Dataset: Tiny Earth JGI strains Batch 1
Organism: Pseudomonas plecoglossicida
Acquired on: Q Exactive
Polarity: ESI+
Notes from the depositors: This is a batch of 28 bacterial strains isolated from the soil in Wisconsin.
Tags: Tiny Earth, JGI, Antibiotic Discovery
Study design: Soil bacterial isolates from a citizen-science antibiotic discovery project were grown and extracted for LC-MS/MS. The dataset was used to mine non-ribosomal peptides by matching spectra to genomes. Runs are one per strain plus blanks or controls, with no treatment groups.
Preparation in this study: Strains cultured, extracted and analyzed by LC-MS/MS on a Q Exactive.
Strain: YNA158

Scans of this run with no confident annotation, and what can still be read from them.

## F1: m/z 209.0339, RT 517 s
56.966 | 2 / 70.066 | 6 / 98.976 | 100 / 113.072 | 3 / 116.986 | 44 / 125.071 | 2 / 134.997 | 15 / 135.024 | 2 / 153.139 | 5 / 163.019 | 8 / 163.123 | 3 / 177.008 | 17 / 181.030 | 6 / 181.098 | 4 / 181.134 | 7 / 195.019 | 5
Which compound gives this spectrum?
Reads as calcium adduct ion (CaC5H13O6+).

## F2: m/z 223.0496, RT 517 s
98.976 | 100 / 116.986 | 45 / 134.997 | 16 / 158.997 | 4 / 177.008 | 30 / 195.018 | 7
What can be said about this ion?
Reads as calcium adduct ion (CaC6H15O6+).

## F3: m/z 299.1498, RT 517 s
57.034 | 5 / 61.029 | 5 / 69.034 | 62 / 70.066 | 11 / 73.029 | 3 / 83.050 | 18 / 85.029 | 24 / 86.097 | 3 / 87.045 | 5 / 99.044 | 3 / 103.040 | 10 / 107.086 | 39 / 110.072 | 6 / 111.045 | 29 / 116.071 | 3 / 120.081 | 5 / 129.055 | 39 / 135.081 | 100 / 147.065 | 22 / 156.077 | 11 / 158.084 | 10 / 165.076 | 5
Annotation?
Low-mass fragments fit 135.081 C9H11O+, 129.055 C6H9O3+, 111.045 C6H7O2+, 107.086 C8H11+, 85.029 C4H5O2+. No confident formula. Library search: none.

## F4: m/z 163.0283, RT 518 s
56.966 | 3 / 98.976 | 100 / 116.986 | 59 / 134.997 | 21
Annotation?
Likely inorganic or metal-containing ion.

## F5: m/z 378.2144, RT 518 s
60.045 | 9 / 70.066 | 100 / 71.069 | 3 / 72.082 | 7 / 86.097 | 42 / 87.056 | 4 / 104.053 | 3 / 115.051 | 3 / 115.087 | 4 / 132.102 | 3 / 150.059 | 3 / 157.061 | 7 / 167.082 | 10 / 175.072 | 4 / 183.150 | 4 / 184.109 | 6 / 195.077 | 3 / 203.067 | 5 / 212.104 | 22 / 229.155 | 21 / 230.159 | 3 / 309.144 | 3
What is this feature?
Low-mass fragments fit 167.082 C8H11N2O2+, 157.061 C6H9N2O3+, 86.097 C5H12N+. No confident formula. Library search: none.

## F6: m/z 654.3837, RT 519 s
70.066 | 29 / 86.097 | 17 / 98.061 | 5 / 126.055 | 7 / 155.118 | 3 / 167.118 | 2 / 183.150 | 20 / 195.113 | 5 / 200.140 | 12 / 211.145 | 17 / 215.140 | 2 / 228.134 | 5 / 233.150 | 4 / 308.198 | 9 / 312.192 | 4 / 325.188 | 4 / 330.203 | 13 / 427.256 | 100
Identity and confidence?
Main product ions: 427.256 C20H35N4O6+, 211.145 C11H19N2O2+, 183.150 C10H19N2O+, 70.066 C4H8N+. [M+H]+ of C30H51N7O9; a weak lead is CCC(C)C(NC(=O)C(N)CC(N)=O)C(=O)N1CCCC1C(=O)N1CCCC1C(=O)NC(CC(C)C)C(=O)NC(C(=O)O)C(C)O or something close to it.
Candidates for C30H51N7O9 [M+H]+, with the chance of each: CCC(C)C(NC(=O)C(N)CC(N)=O)C(=O)N1CCCC1C(=O)N1CCCC1C(=O)NC(CC(C)C)C(=O)NC(C(=O)O)C(C)O (0.52); CC(C)CC(NC(=O)C1CCCN1C(=O)C1CCCN1C(=O)C(CC(C)C)NC(=O)C(N)CC(N)=O)C(=O)NC(C(=O)O)C(C)O (0.06); CCC(C)C(NC(=O)C1CCCN1C(=O)C1CCCN1C(=O)C(NC(=O)C(N)CC(N)=O)C(C)CC)C(=O)NC(C(=O)O)C(C)O (in silico) (0.03); other (0.39)

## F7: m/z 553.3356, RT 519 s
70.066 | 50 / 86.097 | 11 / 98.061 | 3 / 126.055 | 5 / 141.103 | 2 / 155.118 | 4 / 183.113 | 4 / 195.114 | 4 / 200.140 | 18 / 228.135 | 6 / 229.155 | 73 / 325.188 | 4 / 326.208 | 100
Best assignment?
Fragment formulas: 326.208 C16H28N3O4+, 229.155 C11H21N2O3+, 228.135 C10H18N3O3+, 200.140 C9H18N3O2+, 86.097 C5H12N+, 70.066 C4H8N+. [M+H]+ of C26H44N6O7; a weak lead is CCC(C)C(NC(=O)C(N)CC(N)=O)C(=O)N1CCCC1C(=O)N1CCCC1C(=O)NC(CC(C)C)C(=O)O or something close to it.
Candidates for C26H44N6O7 [M+H]+, with the chance of each: CCC(C)C(NC(=O)C(N)CC(N)=O)C(=O)N1CCCC1C(=O)N1CCCC1C(=O)NC(CC(C)C)C(=O)O (0.30); CCC(C)C(NC(=O)C1CCCN1C(=O)C1CCCN1C(=O)C(NC(=O)C(N)CC(N)=O)C(C)CC)C(=O)O (in silico) (0.10); other (0.60)

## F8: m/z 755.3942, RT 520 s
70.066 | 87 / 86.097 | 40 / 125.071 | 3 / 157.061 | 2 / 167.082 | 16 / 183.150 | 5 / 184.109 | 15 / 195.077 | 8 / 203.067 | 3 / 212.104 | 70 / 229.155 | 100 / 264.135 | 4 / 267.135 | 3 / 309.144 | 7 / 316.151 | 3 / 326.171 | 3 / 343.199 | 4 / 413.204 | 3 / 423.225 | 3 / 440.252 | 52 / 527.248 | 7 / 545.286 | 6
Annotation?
Fragments: 229.155 C11H21N2O3+, 212.104 C9H14N3O3+, 184.109 C8H14N3O2+, 167.082 C8H11N2O2+, 86.097 C5H12N+, 70.066 C4H8N+. C33H55N8O12+; most likely C33H54N8O12 as [M+H]+. No structure assigned.

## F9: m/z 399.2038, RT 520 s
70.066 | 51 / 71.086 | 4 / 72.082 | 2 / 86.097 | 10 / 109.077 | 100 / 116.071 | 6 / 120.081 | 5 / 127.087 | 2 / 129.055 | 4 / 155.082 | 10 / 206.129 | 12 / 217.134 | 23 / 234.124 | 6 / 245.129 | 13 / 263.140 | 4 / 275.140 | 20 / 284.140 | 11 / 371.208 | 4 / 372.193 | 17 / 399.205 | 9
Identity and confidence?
Neutral losses: HCN to 372.193. Ion formula probably C21H27N4O4+. This ion alone may not settle the call.

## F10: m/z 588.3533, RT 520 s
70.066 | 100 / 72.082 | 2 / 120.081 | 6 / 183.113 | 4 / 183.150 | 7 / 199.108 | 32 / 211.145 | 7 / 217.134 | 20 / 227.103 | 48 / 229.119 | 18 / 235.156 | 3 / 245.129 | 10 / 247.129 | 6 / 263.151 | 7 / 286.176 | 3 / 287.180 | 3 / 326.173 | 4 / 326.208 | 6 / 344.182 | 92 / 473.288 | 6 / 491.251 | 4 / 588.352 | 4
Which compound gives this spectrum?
C29H46N7O6+; most likely C29H45N7O6 as [M+H]+. No structure assigned.

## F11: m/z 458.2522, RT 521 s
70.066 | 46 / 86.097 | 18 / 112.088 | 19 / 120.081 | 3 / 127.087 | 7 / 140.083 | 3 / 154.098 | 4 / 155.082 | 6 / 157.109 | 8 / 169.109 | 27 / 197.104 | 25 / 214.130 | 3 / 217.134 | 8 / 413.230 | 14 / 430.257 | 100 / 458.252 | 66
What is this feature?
Neutral losses: CO to 430.257, CH3NO to 413.230. Main product ions: 430.257 C21H32N7O3+, 169.109 C7H13N4O+, 70.066 C4H8N+. Ion formula probably C22H32N7O4+.
Candidates for C22H31N7O4 [M+H]+, with the chance of each: N=C(N)NCCCC1NC(=O)CNC(=O)C2CCCN2C(=O)C(Cc2ccccc2)NC1=O (in silico) (0.08); N=C(N)NCCCC1NC(=O)C(Cc2ccccc2)NC(=O)C2CCCN2C(=O)CNC1=O (in silico) (0.04); other (0.88)

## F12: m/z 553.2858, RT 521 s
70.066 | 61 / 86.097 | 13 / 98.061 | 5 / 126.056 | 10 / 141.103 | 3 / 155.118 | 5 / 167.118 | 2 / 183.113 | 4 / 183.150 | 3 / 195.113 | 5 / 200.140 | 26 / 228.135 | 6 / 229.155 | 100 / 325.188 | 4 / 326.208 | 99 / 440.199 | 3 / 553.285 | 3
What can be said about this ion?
Ion formula probably C27H39N5NaO6+. What was isolated is the M+1 isotope of that ion.

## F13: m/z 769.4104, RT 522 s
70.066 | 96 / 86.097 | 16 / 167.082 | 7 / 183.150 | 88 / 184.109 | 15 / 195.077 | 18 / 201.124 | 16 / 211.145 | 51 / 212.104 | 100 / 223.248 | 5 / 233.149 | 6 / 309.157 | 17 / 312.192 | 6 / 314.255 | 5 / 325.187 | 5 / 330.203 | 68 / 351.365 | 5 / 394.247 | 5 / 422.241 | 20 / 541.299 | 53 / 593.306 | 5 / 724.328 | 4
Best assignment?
Assigned ions: 330.203 C15H28N3O5+, 212.104 C9H14N3O3+, 183.150 C10H19N2O+, 70.066 C4H8N+. C34H57N8O12+; most likely C34H56N8O12 as [M+H]+. No structure assigned.

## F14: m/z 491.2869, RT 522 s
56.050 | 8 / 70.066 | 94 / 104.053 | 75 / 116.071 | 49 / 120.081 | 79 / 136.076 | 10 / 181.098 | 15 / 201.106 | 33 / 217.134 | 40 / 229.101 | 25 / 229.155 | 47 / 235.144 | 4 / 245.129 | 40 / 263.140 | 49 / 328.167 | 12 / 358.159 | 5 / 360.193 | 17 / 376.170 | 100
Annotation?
Peaks explained: 263.140 C14H19N2O3+, 245.129 C14H17N2O2+, 229.155 C11H21N2O3+, 120.081 C8H10N+, 116.071 C5H10NO2+, 70.066 C4H8N+. C25H39N4O6+; most likely C25H38N4O6 as [M+H]+. No structure assigned.

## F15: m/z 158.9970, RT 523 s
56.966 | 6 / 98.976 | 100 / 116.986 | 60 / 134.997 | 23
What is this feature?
Likely inorganic or metal-containing ion.

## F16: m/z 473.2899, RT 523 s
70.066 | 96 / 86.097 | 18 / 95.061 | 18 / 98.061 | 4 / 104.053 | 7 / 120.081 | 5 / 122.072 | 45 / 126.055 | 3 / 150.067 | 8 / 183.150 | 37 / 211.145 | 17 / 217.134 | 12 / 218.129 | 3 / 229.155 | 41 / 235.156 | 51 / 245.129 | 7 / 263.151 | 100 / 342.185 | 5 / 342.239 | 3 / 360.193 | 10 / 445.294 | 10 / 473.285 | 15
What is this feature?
Low-mass fragments fit 122.072 C6H8N3+, 120.081 C8H10N+, 95.061 C5H7N2+, 86.097 C5H12N+. No confident formula. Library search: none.

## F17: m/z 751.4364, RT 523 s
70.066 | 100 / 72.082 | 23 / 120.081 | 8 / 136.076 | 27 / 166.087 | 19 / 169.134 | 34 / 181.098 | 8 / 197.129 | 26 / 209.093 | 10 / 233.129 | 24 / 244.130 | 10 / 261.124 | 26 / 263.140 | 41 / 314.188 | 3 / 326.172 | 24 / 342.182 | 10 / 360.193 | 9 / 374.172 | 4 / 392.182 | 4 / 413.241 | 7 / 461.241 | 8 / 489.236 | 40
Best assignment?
Fragment formulas: 489.236 C24H33N4O7+, 263.140 C14H19N2O3+, 169.134 C9H17N2O+, 70.066 C4H8N+. Ion formula probably C35H59N8O10+.

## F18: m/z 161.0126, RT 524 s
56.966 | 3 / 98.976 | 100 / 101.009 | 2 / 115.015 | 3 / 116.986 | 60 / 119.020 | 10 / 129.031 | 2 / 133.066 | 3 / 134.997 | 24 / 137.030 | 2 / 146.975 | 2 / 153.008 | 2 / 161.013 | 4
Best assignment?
Reads as magnesium adduct ion (MgC4H9O3S+).

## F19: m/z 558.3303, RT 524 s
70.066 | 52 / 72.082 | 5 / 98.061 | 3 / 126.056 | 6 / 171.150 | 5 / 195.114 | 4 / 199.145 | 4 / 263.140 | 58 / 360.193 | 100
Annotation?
[M+H]+ of C29H43N5O6; a weak lead is CC(C)C(N)C(=O)NC(C(=O)N1CCCC1C(=O)N1CCCC1C(=O)NC(Cc1ccccc1)C(=O)O)C(C)C or something close to it.
Candidates for C29H43N5O6 [M+H]+, with the chance of each: CC(C)C(N)C(=O)NC(C(=O)N1CCCC1C(=O)N1CCCC1C(=O)NC(Cc1ccccc1)C(=O)O)C(C)C (0.67); other (0.33)

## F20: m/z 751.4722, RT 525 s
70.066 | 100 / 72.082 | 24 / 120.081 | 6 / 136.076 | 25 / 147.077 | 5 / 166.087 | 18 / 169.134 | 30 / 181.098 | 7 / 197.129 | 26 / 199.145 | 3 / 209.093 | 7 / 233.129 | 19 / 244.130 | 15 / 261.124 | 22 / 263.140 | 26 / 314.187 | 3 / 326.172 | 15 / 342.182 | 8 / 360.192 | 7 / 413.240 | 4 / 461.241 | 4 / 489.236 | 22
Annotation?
Low-mass fragments fit 169.134 C9H17N2O+, 147.077 C5H11N2O3+, 136.076 C8H10NO+, 120.081 C8H10N+. No confident formula. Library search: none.

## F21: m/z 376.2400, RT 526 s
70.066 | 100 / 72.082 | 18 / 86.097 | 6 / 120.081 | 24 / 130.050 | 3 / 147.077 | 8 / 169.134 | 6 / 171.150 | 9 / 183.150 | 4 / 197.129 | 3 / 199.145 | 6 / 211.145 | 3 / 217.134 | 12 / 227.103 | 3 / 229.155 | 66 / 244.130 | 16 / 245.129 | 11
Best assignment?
Low-mass fragments fit 171.150 C9H19N2O+, 169.134 C9H17N2O+, 147.077 C5H11N2O3+, 120.081 C8H10N+, 86.097 C5H12N+. No confident formula. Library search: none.

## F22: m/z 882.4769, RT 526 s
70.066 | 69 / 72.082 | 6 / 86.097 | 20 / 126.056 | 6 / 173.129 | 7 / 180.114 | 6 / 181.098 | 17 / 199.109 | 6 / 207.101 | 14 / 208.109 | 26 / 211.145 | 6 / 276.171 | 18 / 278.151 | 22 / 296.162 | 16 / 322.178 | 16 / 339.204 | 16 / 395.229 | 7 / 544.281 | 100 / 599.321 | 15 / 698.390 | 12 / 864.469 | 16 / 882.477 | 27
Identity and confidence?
Low-mass fragments fit 173.129 C8H17N2O2+, 126.056 C6H8NO2+. No confident formula. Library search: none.
